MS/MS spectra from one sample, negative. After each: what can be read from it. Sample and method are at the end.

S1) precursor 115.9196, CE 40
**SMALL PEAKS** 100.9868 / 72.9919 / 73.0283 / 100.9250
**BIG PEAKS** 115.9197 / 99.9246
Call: Reads as inorganic or metal-containing ion. Observed at 3 s.

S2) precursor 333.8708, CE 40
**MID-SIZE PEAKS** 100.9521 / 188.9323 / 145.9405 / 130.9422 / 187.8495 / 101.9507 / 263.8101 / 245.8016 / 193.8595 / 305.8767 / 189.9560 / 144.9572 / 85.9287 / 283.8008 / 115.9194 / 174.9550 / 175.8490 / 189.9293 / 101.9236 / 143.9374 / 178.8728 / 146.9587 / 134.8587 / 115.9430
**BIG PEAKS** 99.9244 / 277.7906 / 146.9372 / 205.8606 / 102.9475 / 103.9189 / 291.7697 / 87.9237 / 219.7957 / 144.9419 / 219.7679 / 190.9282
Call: Reads as inorganic or metal-containing ion. The spectrum may be mixed. Observed at 10 s.

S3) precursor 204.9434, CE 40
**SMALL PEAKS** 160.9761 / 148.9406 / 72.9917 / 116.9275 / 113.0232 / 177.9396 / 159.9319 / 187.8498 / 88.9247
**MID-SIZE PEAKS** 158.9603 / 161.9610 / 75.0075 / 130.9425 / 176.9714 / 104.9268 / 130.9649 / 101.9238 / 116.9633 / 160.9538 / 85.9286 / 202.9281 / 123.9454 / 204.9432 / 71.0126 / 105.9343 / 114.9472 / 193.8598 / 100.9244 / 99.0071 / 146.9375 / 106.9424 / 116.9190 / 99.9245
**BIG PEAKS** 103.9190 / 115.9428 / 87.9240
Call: Reads as inorganic or metal-containing ion. The spectrum may be mixed. Observed at 14 s.

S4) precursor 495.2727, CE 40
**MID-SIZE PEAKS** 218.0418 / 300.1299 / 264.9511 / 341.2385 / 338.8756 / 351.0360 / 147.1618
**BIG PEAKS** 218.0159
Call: Tentative composition C23H44O9P-. This ion alone may not settle the call. The spectrum may be mixed. Observed at 16 s.

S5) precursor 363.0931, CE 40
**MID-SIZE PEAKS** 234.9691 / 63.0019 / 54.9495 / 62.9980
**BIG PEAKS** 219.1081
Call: Formula candidates: C18H20ClN2O2S-, score 0.14. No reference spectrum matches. The spectrum may be mixed. Observed at 21 s.

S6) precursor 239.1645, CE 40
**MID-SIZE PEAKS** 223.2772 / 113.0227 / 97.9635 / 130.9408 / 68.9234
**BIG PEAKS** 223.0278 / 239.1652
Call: Tentative composition C14H23O3-. Much of the strong signal is not assigned to this ion. The spectrum may be mixed. Observed at 22 s.

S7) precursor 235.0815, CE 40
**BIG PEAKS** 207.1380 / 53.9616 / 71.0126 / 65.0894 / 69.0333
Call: Tentative composition C9H15O7-. The spectrum may be mixed. Observed at 22 s.

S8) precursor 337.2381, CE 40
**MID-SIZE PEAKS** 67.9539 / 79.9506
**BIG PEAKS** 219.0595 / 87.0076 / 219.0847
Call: Composition C20H33O4-; not identified further. Much of the strong signal is not assigned to this ion. The spectrum may be mixed. Observed at 24 s.

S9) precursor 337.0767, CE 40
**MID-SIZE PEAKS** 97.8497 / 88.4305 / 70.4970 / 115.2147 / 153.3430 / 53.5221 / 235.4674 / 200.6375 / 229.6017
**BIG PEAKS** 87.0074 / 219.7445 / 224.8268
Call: Tentative composition C12H17O11-. Much of the strong signal is not assigned to this ion. The spectrum may be mixed. Observed at 24 s.

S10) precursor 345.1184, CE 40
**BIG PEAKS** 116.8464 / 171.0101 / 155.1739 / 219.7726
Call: Tentative composition C15H21O9-. This ion alone may not settle the call. Much of the strong signal is not assigned to this ion. The spectrum may be mixed. Observed at 24 s.

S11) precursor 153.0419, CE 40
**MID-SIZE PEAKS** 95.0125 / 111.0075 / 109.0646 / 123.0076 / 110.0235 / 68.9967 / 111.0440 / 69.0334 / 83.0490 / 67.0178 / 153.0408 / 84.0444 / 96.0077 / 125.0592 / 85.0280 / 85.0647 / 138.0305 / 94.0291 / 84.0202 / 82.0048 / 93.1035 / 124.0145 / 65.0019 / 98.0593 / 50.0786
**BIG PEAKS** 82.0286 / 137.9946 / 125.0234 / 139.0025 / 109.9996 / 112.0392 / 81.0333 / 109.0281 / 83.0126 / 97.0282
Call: Formula: undetermined. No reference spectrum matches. The spectrum may be mixed. Observed at 25 s.

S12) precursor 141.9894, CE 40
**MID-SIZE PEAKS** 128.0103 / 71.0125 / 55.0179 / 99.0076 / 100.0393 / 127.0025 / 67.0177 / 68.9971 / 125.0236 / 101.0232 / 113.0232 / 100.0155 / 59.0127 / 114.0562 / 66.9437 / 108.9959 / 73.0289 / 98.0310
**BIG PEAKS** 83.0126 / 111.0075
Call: Formula: undetermined. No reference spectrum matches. The spectrum may be mixed. Observed at 30 s.

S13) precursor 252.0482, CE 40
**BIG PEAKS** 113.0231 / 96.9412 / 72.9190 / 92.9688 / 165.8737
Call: Reads as inorganic or metal-containing ion. The spectrum may be mixed. Observed at 30 s.

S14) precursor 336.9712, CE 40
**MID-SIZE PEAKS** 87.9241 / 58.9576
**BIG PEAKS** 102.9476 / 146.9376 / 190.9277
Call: Reads as inorganic or metal-containing ion. The spectrum may be mixed. Observed at 41 s.

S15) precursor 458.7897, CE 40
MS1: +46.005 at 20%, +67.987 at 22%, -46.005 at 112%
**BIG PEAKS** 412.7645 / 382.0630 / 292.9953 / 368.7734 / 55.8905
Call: Reads as inorganic or metal-containing ion. Observed at 42 s.

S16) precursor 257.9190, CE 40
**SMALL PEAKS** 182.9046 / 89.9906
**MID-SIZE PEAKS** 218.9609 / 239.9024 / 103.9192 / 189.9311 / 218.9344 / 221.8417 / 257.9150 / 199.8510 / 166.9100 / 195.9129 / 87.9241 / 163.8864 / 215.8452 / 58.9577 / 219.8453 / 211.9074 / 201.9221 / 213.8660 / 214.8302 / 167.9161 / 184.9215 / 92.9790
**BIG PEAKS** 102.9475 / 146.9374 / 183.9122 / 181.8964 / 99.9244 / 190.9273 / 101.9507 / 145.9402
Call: Reads as inorganic or metal-containing ion. The spectrum may be mixed. Observed at 43 s.

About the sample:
Organism or sample type: Edwardsiella tarda
Instrument: Agilent 6470A
Time: 5 h
Medium: M9 minimal medium
Material: Bacterial cells
Treatment: control (no arginine)
Strain: ATCC 15947
Sample: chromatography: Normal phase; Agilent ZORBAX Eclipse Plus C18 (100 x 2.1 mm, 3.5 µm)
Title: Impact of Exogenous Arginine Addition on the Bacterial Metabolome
